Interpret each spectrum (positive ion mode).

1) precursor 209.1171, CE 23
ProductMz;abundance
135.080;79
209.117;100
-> Ion C12H17O3+, likely [M+H]+ of C12H16O3; structure open. (p = 0.80). Observed at 21.3 min.
Annotated peaks: 209.117 precursor | 135.080 C9H11O+ loss of C3H6O2

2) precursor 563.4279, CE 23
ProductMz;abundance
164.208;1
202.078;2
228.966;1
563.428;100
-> Composition C32H60NaO6+; not identified further. This scan alone may not settle the call. Observed at 21.3 min.

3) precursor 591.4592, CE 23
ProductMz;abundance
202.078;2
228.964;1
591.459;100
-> Tentative composition C34H64NaO6+. This scan alone may not settle the call. Observed at 21.3 min.

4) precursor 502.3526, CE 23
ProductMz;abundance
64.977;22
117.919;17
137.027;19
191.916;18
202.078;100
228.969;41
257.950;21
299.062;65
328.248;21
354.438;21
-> Likely siloxane background ion. This scan alone may not settle the call. (p = 0.93). Observed at 21.3 min.

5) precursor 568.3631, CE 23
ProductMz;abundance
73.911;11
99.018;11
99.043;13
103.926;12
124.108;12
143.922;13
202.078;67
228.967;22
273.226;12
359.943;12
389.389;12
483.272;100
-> Tentative composition C34H50NO6+. This scan alone may not settle the call. Observed at 21.3 min.

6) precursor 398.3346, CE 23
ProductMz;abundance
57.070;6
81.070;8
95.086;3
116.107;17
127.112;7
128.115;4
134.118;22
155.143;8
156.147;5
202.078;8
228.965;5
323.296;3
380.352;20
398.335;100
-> Composition C24H45O4+; not identified further. What was isolated is the M+1 isotope of that ion. The spectrum may be mixed. Observed at 21.3 min.

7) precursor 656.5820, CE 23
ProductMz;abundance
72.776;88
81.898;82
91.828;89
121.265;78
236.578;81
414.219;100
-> Tentative composition C39H78NO6+. This scan alone may not settle the call. Much of the strong signal is not assigned to this ion. Observed at 21.3 min.

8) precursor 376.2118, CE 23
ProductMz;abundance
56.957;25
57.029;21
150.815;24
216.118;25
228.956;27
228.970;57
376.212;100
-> Tentative composition C21H30NO5+. This scan alone may not settle the call. Much of the strong signal is not assigned to this ion. Observed at 21.3 min.

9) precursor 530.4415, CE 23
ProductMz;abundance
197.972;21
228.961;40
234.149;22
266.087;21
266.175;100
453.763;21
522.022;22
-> Composition C30H60NO6+; not identified further. This scan alone may not settle the call. Observed at 21.4 min.

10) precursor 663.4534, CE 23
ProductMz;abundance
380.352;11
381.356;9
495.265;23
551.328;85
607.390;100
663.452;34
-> Likely Tris(2,4-di-tert-butylphenyl)phosphate, CC(C)(C)c1ccc(OP(=O)(Oc2ccc(C(C)(C)C)cc2C(C)(C)C)Oc2ccc(C(C)(C)C)cc2C(C)(C)C)c(C(C)(C)C)c1 (C42H63O4P, [M+H]+). (p = 0.78). Observed at 21.4 min.
Annotated peaks: 663.452 precursor | 607.390 C38H56O4P+ loss of C4H8 | 551.328 C34H48O4P+ loss of C8H16 | 495.265 C30H40O4P+ loss of C12H24
Possible structures for C42H63O4P [M+H]+ (probability): Tris(2,4-di-tert-butylphenyl)phosphate, CC(C)(C)c1ccc(OP(=O)(Oc2ccc(C(C)(C)C)cc2C(C)(C)C)Oc2ccc(C(C)(C)C)cc2C(C)(C)C)c(C(C)(C)C)c1 (0.78) | other (0.22)

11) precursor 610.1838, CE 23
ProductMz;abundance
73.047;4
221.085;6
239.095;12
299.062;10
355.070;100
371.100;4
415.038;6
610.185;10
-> Likely siloxane background ion. (p = 0.95). Observed at 21.4 min.

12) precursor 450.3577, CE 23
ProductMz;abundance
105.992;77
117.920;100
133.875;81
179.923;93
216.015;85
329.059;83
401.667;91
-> Tentative composition C27H48NO4+. Much of the strong signal is not assigned to this ion. Observed at 21.4 min.

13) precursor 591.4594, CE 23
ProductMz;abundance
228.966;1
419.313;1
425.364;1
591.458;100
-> Tentative composition C34H64NaO6+. Observed at 21.4 min.

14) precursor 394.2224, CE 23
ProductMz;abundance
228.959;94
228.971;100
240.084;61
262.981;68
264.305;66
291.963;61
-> Tentative composition C21H32NO6+. This scan alone may not settle the call. Observed at 21.5 min.

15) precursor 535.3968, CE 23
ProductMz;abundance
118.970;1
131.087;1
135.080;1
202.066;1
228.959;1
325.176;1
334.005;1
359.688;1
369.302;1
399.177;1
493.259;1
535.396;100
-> Tentative composition C30H56NaO6+. Another ion of the same compound would help confirm this. Observed at 21.5 min.

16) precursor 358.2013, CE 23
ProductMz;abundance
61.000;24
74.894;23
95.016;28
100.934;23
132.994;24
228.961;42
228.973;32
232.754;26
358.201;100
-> Tentative composition C21H28NO4+. This scan alone may not settle the call. Observed at 21.5 min.

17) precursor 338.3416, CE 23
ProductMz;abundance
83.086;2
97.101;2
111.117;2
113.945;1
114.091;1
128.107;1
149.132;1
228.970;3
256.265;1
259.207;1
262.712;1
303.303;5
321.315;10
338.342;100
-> A weak lead: FA 22:1 amide, C22H43NO, [M+H]+. (p = 0.68). Observed at 21.5 min.
Annotated peaks: 338.342 precursor | 321.315 C22H41O+ loss of NH3 | 149.132 C11H17+ loss of C11H27NO | 128.107 C7H14NO+ | 114.091 C6H12NO+ | 111.117 C8H15+ | 97.101 C7H13+ | 83.086 C6H11+

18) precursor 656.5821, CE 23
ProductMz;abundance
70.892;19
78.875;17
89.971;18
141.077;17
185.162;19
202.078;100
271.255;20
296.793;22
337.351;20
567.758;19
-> Tentative composition C39H78NO6+. This scan alone may not settle the call. Much of the strong signal is not assigned to this ion. Observed at 21.5 min.

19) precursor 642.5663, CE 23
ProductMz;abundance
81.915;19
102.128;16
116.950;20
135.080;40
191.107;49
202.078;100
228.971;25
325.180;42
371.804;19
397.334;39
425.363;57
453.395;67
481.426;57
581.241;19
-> Composition C38H76NO6+; not identified further. Observed at 21.5 min.

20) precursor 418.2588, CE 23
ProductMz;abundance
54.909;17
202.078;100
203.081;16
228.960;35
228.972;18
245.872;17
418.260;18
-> Tentative composition C24H36NO5+. Another ion of the same compound would help confirm this. Observed at 21.5 min.

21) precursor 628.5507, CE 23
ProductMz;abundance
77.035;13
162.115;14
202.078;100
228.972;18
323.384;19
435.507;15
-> Tentative composition C37H74NO6+. This scan alone may not settle the call. Observed at 21.5 min.

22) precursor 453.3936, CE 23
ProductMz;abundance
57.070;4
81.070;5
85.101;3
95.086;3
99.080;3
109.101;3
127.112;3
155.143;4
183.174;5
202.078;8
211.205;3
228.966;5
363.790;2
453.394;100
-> Composition C28H53O4+; not identified further. May be an in-source fragment. (p = 0.94). Observed at 21.5 min.
Annotated peaks: 453.394 precursor | 211.205 C14H27O+ | 183.174 C12H23O+ | 155.143 C10H19O+ | 127.112 C8H15O+ | 109.101 C8H13+ | 99.080 C6H11O+ | 95.086 C7H11+ | 85.101 C6H13+ | 81.070 C6H9+ | 57.070 C4H9+

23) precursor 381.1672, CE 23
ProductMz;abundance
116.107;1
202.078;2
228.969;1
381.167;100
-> Tentative composition C21H26NaO5+. Another ion of the same compound would help confirm this. (p = 0.80). Observed at 21.5 min.
Annotated peaks: 381.167 precursor | 202.078 C16H10+•

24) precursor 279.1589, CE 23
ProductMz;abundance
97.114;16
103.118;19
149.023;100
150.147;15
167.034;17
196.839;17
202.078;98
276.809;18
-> Composition C16H23O4+; not identified further. Observed at 21.5 min.

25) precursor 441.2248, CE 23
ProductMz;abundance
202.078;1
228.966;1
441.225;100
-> Tentative composition C24H34NaO6+. Another ion of the same compound would help confirm this. (p = 0.82). Observed at 21.5 min.
Annotated peaks: 441.225 precursor | 202.078 C16H10+•

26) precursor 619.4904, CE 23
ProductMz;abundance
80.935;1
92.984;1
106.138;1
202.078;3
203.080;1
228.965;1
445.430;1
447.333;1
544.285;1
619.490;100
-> Composition C36H68NaO6+; not identified further. Another ion of the same compound would help confirm this. Observed at 21.5 min.

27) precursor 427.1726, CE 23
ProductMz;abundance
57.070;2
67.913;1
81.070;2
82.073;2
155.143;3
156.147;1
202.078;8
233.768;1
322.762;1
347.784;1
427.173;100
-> Ranked ion formulas (unconfirmed): C17H32O10P+ (52% of fragment height); C22H28NaO7+ (52% of fragment height). The first would be C17H31O10P as [M+H]+. Under C17H32O10P+: assigned ions: 155.143 C10H19O+, 81.070 C6H9+, 57.070 C4H9+. Observed at 21.5 min.

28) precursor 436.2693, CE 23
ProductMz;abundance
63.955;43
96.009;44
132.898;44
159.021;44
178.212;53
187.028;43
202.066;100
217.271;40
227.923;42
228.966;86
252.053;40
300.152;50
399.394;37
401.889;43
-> Tentative composition C24H38NO6+. This scan alone may not settle the call. Much of the strong signal is not assigned to this ion. Observed at 21.5 min.

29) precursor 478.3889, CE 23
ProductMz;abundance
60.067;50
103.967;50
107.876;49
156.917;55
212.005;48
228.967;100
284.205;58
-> Tentative composition C29H52NO4+. This scan alone may not settle the call. Much of the strong signal is not assigned to this ion. The spectrum may be mixed. Observed at 21.5 min.

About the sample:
Species: Homo sapiens
MS platform: Thermo Orbitrap Exploris 240
Study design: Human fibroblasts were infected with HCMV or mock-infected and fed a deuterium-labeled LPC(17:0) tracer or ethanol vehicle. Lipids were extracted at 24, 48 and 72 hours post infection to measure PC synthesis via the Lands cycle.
Time: 24 hours post infection
Treatment: HCMV infection (TB40/E-GFP)
Strain: HFF-hTERT fibroblasts
Material: cultured fibroblast cells
Data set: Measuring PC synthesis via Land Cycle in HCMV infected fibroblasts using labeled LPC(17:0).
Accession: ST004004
